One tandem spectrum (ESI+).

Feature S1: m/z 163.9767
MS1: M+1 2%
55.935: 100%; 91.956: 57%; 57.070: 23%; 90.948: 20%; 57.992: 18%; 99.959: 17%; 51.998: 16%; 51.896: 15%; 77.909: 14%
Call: Likely inorganic or metal-containing ion. (p = 0.80). Retention time: 12.9 min. CE 35.

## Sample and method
Organism or sample type: Vibrio cholerae
Instrument: Thermo Fusion Orbitrap
Material: bacterial cells
Strain: N16961 background
Method: rp pos
This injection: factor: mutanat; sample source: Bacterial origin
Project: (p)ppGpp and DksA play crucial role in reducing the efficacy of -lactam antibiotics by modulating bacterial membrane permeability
